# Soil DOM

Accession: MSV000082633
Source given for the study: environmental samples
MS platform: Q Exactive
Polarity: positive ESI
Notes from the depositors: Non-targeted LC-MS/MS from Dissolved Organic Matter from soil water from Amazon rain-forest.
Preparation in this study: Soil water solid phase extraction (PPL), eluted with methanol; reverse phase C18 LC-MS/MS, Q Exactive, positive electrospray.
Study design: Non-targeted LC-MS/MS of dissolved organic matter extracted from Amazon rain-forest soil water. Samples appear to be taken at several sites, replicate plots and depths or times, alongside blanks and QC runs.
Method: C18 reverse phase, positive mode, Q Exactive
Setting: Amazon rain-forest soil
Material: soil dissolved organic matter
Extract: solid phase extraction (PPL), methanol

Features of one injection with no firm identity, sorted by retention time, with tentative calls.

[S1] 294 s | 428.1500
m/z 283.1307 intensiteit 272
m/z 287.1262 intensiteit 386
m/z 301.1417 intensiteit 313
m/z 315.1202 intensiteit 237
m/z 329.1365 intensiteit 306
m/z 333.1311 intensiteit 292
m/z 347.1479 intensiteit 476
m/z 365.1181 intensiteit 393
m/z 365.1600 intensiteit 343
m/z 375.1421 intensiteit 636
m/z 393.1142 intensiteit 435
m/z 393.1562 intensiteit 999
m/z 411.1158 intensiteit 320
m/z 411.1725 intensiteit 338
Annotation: Mass differences fit H2O + NH3 to 393.1142. No confident formula. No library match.

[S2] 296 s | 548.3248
m/z 87.0438 intensiteit 54 C4H7O2+
m/z 89.0594 intensiteit 305 C4H9O2+ from *CCOCCO
m/z 117.0541 intensiteit 999 C5H9O3+
m/z 133.0853 intensiteit 269 C6H13O3+ from *CCOCCOCCO
m/z 161.0806 intensiteit 87 C7H13O4+
m/z 177.1115 intensiteit 63 C8H17O4+ from *CCOCCOCCOCCO
Annotation: [M+NH4]+ of C23H46O13, probably COC(=O)COCCOCCOCCOCCOCCOCCOCCOCCOCCOCCO.
Possible structures for C23H46O13 [M+NH4]+ (probability): COC(=O)COCCOCCOCCOCCOCCOCCOCCOCCOCCOCCO (73%); O=C(O)CCOCCOCCOCCOCCOCCOCCOCCOCCOCCOCCO (4%); other (23%)

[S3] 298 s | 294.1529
m/z 87.0438 intensiteit 999 C4H7O2+
m/z 105.0542 intensiteit 359 C4H9O3+
m/z 155.0696 intensiteit 294 C8H11O3+
m/z 173.0801 intensiteit 340 C8H13O4+
m/z 191.0905 intensiteit 268 C8H15O5+
m/z 259.1159 intensiteit 50 C12H19O6+
Annotation: [M+NH4]+ of C12H20O7; best candidate, uncertain: 3R-[3R-(3R-Hydroxybutyryloxy)-butyryloxy)buteric acid, CC(O)CC(=O)OC(C)CC(=O)OC(C)CC(=O)O.
Possible structures for C12H20O7 [M+NH4]+ (probability): 3R-[3R-(3R-Hydroxybutyryloxy)-butyryloxy)buteric acid, CC(O)CC(=O)OC(C)CC(=O)OC(C)CC(=O)O (70%); other (30%)

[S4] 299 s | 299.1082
m/z 107.0850 intensiteit 29 C8H11+
m/z 133.1007 intensiteit 32 C10H13+
m/z 135.0799 intensiteit 32 C9H11O+
m/z 175.0750 intensiteit 34 C11H11O2+
m/z 193.0850 intensiteit 34 C11H13O3+
m/z 195.0625 intensiteit 239 C8H12NaO4+
m/z 203.1057 intensiteit 76
m/z 213.0726 intensiteit 363 C8H14NaO5+
m/z 221.0793 intensiteit 47 C12H13O4+
m/z 231.0989 intensiteit 30
m/z 253.0961 intensiteit 84
m/z 281.0930 intensiteit 32
m/z 281.1349 intensiteit 31
m/z 299.1071 intensiteit 999 C12H20NaO7+ (precursor)
Annotation: Ion formula probably C12H20NaO7+.

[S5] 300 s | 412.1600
m/z 271.1313 intensiteit 355 C17H19O3+
m/z 299.1266 intensiteit 300 C18H19O4+
m/z 303.1225 intensiteit 292 C17H19O5+
m/z 313.1415 intensiteit 327
m/z 331.1161 intensiteit 295 C18H19O6+
m/z 331.1526 intensiteit 673
m/z 349.1266 intensiteit 461 C18H21O7+
m/z 349.1647 intensiteit 327
m/z 359.1104 intensiteit 465 C19H19O7+
m/z 359.1478 intensiteit 684
m/z 377.1151 intensiteit 698
m/z 377.1617 intensiteit 999
m/z 395.1253 intensiteit 629
m/z 395.1779 intensiteit 377
Annotation: C19H26NO9+; most likely C19H22O9 as [M+NH4]+. No structure assigned.

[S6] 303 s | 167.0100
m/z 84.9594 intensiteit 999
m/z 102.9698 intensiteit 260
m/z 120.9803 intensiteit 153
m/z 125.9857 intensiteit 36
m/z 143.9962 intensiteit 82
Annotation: Likely calcium adduct ion: CaC3H8N2O2Na+.

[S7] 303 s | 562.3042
m/z 87.0438 intensiteit 64 C4H7O2+
m/z 89.0594 intensiteit 67 C4H9O2+
m/z 103.0386 intensiteit 536 C4H7O3+
m/z 103.0750 intensiteit 35
m/z 117.0542 intensiteit 999 C5H9O3+
m/z 133.0853 intensiteit 72 C6H13O3+
m/z 147.0649 intensiteit 35
m/z 161.0802 intensiteit 126 C7H13O4+
Annotation: [M+NH4]+ of C23H44O14; best candidate, uncertain: COC(=O)COCCOCCOCCOCCOCCOCCOCCOCCOCCOCC(=O)O. Class: Carboxylic acids and derivatives.
Possible structures for C23H44O14 [M+NH4]+ (probability): COC(=O)COCCOCCOCCOCCOCCOCCOCCOCCOCCOCC(=O)O (62%); other (38%)

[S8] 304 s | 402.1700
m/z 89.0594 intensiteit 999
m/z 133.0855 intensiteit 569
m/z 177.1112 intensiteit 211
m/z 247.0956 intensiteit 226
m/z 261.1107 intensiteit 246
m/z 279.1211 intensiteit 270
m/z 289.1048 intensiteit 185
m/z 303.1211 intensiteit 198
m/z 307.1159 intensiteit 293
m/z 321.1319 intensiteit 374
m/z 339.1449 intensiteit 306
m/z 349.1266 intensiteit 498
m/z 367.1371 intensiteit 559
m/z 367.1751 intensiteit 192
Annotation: Likely calcium adduct ion: CaC13H34N2O7S+. This scan alone may not settle the call.

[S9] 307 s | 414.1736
m/z 273.1103 intensiteit 357 C16H17O4+
m/z 287.1260 intensiteit 312 C17H19O4+
m/z 291.1204 intensiteit 261 C16H19O5+
m/z 301.1054 intensiteit 276 C17H17O5+
m/z 305.1362 intensiteit 339 C17H21O5+
m/z 315.1209 intensiteit 281 C18H19O5+
m/z 319.1161 intensiteit 381 C17H19O6+
m/z 333.1316 intensiteit 516 C18H21O6+
m/z 351.1418 intensiteit 765 C18H23O7+
m/z 361.1258 intensiteit 569 C19H21O7+
m/z 361.1624 intensiteit 463
m/z 379.1350 intensiteit 999
m/z 379.1822 intensiteit 469
m/z 397.1494 intensiteit 366
Annotation: C19H28NO9+; most likely C19H24O9 as [M+NH4]+. No structure assigned. This scan alone may not settle the call.

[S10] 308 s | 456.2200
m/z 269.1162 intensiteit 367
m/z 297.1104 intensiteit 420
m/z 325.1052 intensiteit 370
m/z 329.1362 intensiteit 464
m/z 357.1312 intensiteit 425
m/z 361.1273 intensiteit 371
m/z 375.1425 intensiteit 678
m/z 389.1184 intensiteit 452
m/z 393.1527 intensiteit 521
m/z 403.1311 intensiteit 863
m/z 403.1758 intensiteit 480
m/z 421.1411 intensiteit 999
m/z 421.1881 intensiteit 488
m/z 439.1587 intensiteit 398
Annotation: C22H34NO9+; most likely C22H30O9 as [M+NH4]+. No structure assigned.

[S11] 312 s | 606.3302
m/z 87.0438 intensiteit 70 C4H7O2+
m/z 89.0595 intensiteit 78 C4H9O2+
m/z 103.0385 intensiteit 576 C4H7O3+
m/z 103.0748 intensiteit 42 C5H11O2+
m/z 117.0541 intensiteit 999 C5H9O3+ from *CCOCC(=O)OC
m/z 133.0850 intensiteit 66 C6H13O3+
m/z 147.0645 intensiteit 52 C6H11O4+
m/z 161.0800 intensiteit 111 C7H13O4+ from *CCOCCOCC(=O)OC
m/z 235.1161 intensiteit 36
Annotation: [M+NH4]+ of C25H48O15, probably COC(=O)COCCOCCOCCOCCOCCOCCOCCOCCOCCOCCOCC(=O)O.
Possible structures for C25H48O15 [M+NH4]+ (probability): COC(=O)COCCOCCOCCOCCOCCOCCOCCOCCOCCOCCOCC(=O)O (71%); other (29%)

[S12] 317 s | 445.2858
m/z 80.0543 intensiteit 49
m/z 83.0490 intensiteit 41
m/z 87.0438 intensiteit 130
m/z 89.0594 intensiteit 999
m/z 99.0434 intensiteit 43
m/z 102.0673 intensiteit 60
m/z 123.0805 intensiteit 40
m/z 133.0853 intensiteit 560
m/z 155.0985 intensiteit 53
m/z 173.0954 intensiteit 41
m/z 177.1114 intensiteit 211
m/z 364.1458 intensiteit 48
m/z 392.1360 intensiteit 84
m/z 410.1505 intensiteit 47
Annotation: Small ions: 133.0853 C6H13O3+, 89.0594 C4H9O2+, 87.0438 C4H7O2+. Possible markers: 133.0853 (polyethylene glycol unit), 89.0594 (polyethylene glycol unit). No confident formula. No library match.

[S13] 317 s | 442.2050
m/z 287.1262 intensiteit 399
m/z 301.1055 intensiteit 336
m/z 301.1419 intensiteit 330 C18H21O4+
m/z 315.1208 intensiteit 362 C18H19O5+
m/z 329.1365 intensiteit 453 C19H21O5+
m/z 343.1525 intensiteit 520 C20H23O5+
m/z 347.1101 intensiteit 464 C18H19O7+
m/z 361.1255 intensiteit 480 C19H21O7+
m/z 361.1656 intensiteit 599
m/z 379.1364 intensiteit 507 C19H23O8+
m/z 389.1577 intensiteit 784 C21H25O7+
m/z 407.1301 intensiteit 632
m/z 407.1755 intensiteit 999
m/z 425.1421 intensiteit 379
Annotation: C21H32NO9+; most likely C21H28O9 as [M+NH4]+. No structure assigned.

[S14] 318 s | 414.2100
m/z 273.1104 intensiteit 399
m/z 287.1264 intensiteit 327 C17H19O4+
m/z 291.1205 intensiteit 303
m/z 301.1053 intensiteit 322 C17H17O5+
m/z 315.1209 intensiteit 306 C18H19O5+
m/z 319.1157 intensiteit 379 C17H19O6+
m/z 333.1309 intensiteit 488 C18H21O6+
m/z 333.1676 intensiteit 362 C19H25O5+
m/z 351.1426 intensiteit 659 C18H23O7+
m/z 361.1236 intensiteit 531
m/z 361.1629 intensiteit 510 C20H25O6+
m/z 379.1363 intensiteit 999
m/z 379.1749 intensiteit 778 C20H27O7+
m/z 397.1463 intensiteit 490
Annotation: C20H32NO8+; most likely C20H28O8 as [M+NH4]+. No structure assigned.

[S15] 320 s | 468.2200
m/z 87.0439 intensiteit 243 C4H7O2+
m/z 89.0595 intensiteit 999 C4H9O2+
m/z 133.0853 intensiteit 392 C6H13O3+
m/z 177.1113 intensiteit 230 C8H17O4+
m/z 369.1307 intensiteit 274 C21H21O6+
m/z 369.1698 intensiteit 260
m/z 387.1386 intensiteit 399
m/z 387.1806 intensiteit 260
m/z 405.1522 intensiteit 234 C21H25O8+
m/z 415.1344 intensiteit 303
m/z 415.1746 intensiteit 310 C23H27O7+
m/z 433.1383 intensiteit 472
m/z 433.1867 intensiteit 386
m/z 451.1580 intensiteit 313
Annotation: Ion formula probably C23H34NO9+. This scan alone may not settle the call.

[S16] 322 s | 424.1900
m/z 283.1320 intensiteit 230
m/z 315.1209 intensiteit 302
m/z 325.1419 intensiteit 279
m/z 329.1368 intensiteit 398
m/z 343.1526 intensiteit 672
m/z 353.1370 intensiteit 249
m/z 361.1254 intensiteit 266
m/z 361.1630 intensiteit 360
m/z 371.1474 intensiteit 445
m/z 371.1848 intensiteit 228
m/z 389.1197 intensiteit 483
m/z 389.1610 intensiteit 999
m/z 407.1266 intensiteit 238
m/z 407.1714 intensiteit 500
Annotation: Reads as metal adduct ion.

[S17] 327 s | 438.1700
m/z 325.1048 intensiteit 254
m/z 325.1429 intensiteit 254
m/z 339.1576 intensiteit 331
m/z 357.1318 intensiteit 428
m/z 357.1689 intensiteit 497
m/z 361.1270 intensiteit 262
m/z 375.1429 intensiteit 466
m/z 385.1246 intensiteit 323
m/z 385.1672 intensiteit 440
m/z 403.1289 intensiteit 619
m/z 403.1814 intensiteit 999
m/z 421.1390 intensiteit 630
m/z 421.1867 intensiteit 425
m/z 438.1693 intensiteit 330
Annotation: No confident formula. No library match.

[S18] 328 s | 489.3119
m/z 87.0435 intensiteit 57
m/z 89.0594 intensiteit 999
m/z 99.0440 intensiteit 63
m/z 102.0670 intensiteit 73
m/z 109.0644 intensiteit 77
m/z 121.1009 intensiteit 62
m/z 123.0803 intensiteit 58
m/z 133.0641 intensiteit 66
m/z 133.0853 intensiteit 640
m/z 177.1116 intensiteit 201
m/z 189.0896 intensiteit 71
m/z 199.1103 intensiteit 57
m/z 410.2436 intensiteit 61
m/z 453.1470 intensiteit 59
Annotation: Small ions: 133.0853 C6H13O3+, 123.0803 C8H11O+, 121.1009 C9H13+, 109.0644 C7H9O+, 99.0440 C5H7O2+, 89.0594 C4H9O2+, 87.0435 C4H7O2+. Possible markers: 133.0853 (polyethylene glycol unit), 89.0594 (polyethylene glycol unit). No confident formula. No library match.

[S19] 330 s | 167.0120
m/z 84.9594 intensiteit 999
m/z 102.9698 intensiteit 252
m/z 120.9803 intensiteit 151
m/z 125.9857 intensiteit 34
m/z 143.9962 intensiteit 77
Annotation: Reads as inorganic or metal-containing ion.

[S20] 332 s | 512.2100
m/z 87.0438 intensiteit 146 C4H7O2+
m/z 89.0594 intensiteit 999 C4H9O2+
m/z 90.0626 intensiteit 86
m/z 102.0670 intensiteit 70
m/z 133.0854 intensiteit 612 C6H13O3+
m/z 137.0590 intensiteit 75 C8H9O2+
m/z 147.0798 intensiteit 75 C10H11O+
m/z 175.0742 intensiteit 69 C11H11O2+
m/z 177.1116 intensiteit 195 C8H17O4+
m/z 431.1723 intensiteit 84
m/z 445.1521 intensiteit 108
m/z 459.2073 intensiteit 70
m/z 477.1725 intensiteit 150 C24H29O10+
m/z 495.1872 intensiteit 70
Annotation: C24H34NO11+; most likely C24H30O11 as [M+NH4]+. No structure assigned.

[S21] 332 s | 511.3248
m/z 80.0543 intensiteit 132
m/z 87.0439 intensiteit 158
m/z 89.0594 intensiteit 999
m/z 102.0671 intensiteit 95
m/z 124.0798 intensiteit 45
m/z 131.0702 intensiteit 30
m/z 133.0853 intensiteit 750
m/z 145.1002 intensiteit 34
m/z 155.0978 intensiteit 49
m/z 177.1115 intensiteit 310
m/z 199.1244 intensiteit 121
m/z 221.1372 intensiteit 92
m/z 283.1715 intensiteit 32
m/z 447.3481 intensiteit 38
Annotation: Small ions: 133.0853 C6H13O3+, 89.0594 C4H9O2+, 87.0439 C4H7O2+. Possible markers: 133.0853 (polyethylene glycol unit), 89.0594 (polyethylene glycol unit). Candidate ion formulas, none certain: C28H47O8+ 0.62. The first would be C28H46O8 as [M+H]+. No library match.

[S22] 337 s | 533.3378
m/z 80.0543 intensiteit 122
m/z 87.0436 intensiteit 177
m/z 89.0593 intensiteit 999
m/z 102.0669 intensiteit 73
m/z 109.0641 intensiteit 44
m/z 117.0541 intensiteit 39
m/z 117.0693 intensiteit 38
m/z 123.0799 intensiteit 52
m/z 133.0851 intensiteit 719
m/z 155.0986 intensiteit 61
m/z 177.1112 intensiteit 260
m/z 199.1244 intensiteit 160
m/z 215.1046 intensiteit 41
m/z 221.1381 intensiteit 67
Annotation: Small ions: 133.0851 C6H13O3+, 123.0799 C8H11O+, 89.0593 C4H9O2+, 87.0436 C4H7O2+. Possible markers: 133.0851 (polyethylene glycol unit), 89.0593 (polyethylene glycol unit). No confident formula. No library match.

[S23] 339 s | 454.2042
m/z 173.0954 intensiteit 320 C12H13O+
m/z 295.1313 intensiteit 265 C19H19O3+
m/z 313.1407 intensiteit 274
m/z 327.1572 intensiteit 275 C20H23O4+
m/z 355.1522 intensiteit 331 C21H23O5+
m/z 359.1479 intensiteit 355 C20H23O6+
m/z 373.1630 intensiteit 555 C21H25O6+
m/z 387.1414 intensiteit 272 C21H23O7+
m/z 391.1302 intensiteit 449
m/z 391.1785 intensiteit 511
m/z 401.1597 intensiteit 531
m/z 419.1281 intensiteit 372
m/z 419.1708 intensiteit 999
m/z 437.1796 intensiteit 317 C22H29O9+
Annotation: C22H32NO9+; most likely C22H28O9 as [M+NH4]+. No structure assigned.

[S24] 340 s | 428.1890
m/z 231.1001 intensiteit 299 C14H15O3+
m/z 273.1098 intensiteit 281
m/z 301.1414 intensiteit 283 C18H21O4+
m/z 315.1214 intensiteit 361 C18H19O5+
m/z 319.1526 intensiteit 299 C18H23O5+
m/z 329.1372 intensiteit 404 C19H21O5+
m/z 333.1310 intensiteit 451 C18H21O6+
m/z 347.1468 intensiteit 641 C19H23O6+
m/z 365.1583 intensiteit 468 C19H25O7+
m/z 375.1406 intensiteit 494
m/z 375.1798 intensiteit 290
m/z 379.1357 intensiteit 300 C19H23O8+
m/z 393.1509 intensiteit 999
m/z 393.1906 intensiteit 273
Annotation: C20H30NO9+; most likely C20H26O9 as [M+NH4]+. No structure assigned.

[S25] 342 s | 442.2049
m/z 301.1411 intensiteit 449 C18H21O4+
m/z 343.1526 intensiteit 485 C20H23O5+
m/z 347.1109 intensiteit 310 C18H19O7+
m/z 347.1479 intensiteit 369 C19H23O6+
m/z 361.1254 intensiteit 376 C19H21O7+
m/z 361.1635 intensiteit 647 C20H25O6+
m/z 375.1424 intensiteit 397 C20H23O7+
m/z 379.1741 intensiteit 349 C20H27O7+
m/z 389.1191 intensiteit 320
m/z 389.1590 intensiteit 445 C21H25O7+
m/z 393.1527 intensiteit 309 C20H25O8+
m/z 407.1286 intensiteit 386
m/z 407.1709 intensiteit 999
m/z 425.1801 intensiteit 338 C21H29O9+
Annotation: C21H32NO9+; most likely C21H28O9 as [M+NH4]+. No structure assigned.

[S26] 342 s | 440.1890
m/z 299.1258 intensiteit 409 C18H19O4+
m/z 313.1422 intensiteit 279 C19H21O4+
m/z 327.1196 intensiteit 302
m/z 331.1530 intensiteit 297 C19H23O5+
m/z 341.1728 intensiteit 314
m/z 345.1313 intensiteit 443 C19H21O6+
m/z 359.1470 intensiteit 691 C20H23O6+
m/z 377.1584 intensiteit 430 C20H25O7+
m/z 387.1360 intensiteit 562
m/z 387.1854 intensiteit 616
m/z 391.1374 intensiteit 288 C20H23O8+
m/z 405.1494 intensiteit 999
m/z 405.2004 intensiteit 612
m/z 423.1636 intensiteit 525 C21H27O9+
Annotation: C21H30NO9+; most likely C21H26O9 as [M+NH4]+. No structure assigned.

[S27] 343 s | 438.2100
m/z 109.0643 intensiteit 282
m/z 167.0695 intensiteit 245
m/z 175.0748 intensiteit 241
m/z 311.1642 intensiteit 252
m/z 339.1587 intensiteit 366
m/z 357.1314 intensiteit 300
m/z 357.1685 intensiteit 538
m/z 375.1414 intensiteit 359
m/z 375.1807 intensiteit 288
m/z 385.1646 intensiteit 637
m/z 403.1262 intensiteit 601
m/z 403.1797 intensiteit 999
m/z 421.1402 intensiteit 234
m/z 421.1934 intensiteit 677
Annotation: C22H32NO8+; most likely C22H28O8 as [M+NH4]+. No structure assigned.

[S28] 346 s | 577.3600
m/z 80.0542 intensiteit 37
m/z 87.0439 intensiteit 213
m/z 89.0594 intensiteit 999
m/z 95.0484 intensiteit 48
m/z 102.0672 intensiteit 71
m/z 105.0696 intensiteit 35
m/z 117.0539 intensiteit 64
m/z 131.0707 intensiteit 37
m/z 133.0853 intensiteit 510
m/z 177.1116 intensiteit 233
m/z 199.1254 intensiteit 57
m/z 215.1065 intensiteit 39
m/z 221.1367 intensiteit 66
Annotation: Small ions: 133.0853 C6H13O3+, 117.0539 C5H9O3+, 89.0594 C4H9O2+, 87.0439 C4H7O2+. Possible markers: 133.0853 (polyethylene glycol unit), 89.0594 (polyethylene glycol unit). No confident formula. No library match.

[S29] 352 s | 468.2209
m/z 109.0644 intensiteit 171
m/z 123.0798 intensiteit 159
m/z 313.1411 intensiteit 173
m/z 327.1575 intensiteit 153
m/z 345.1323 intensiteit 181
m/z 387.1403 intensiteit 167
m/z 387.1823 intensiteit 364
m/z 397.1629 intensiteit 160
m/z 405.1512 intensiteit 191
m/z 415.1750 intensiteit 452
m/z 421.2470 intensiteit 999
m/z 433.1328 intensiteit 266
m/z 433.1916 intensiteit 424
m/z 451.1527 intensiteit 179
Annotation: C23H34NO9+; most likely C23H30O9 as [M+NH4]+. No structure assigned. Much of the strong signal is not assigned to this ion.
